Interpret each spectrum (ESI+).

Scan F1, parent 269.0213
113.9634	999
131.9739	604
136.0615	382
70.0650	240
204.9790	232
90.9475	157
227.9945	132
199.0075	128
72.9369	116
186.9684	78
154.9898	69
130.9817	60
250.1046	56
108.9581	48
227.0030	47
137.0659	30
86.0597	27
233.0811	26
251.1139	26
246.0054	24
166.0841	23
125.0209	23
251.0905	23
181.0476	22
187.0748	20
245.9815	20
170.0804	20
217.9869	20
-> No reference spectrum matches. No confident formula. RT 0.6 min.

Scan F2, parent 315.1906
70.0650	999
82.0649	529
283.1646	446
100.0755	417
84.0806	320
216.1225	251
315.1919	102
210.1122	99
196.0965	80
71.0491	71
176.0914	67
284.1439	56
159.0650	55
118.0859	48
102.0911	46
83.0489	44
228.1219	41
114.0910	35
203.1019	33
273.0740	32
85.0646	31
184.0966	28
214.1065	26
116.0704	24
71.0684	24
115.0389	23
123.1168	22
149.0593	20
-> C15H27N2O5+; most likely C15H26N2O5 as [M+H]+. No structure assigned. Estimated probability 0.83. RT 0.5 min.
Peaks:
  70.0650: C4H8N+
  71.0491: C4H7O+
  82.0649: C5H8N+
  83.0489: C5H7O+
  84.0806: C5H10N+
  100.0755: C5H10NO+
  102.0911: C5H12NO+
  118.0859: C5H12NO2+
  159.0650: C7H11O4+
  176.0914: C7H14NO4+
  196.0965: C10H14NO3+
  210.1122: C11H16NO3+
  216.1225: C10H18NO4+
  228.1219: C11H18NO4+
  283.1646: C14H23N2O4+
  315.1919: C15H27N2O5+ precursor

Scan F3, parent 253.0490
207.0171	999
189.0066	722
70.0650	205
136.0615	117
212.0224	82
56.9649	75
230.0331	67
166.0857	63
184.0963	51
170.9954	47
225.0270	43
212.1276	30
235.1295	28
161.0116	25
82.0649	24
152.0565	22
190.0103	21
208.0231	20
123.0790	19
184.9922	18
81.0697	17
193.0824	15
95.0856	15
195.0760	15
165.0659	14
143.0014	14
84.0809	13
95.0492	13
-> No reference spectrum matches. No confident formula. Fragments with one fitting formula: 136.0615 C5H6N5+, 70.0650 C4H8N+. RT 0.5 min.

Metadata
Organism listed for the study: Alternaria
MS platform: Q Exactive
Method: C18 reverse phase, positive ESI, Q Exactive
Time: 3 weeks
Material: fungal culture extract
Extract: ethyl acetate
Data set: Chemical and Genetic Fungal Diversity
Keywords: LCMS, ALTERNARIA
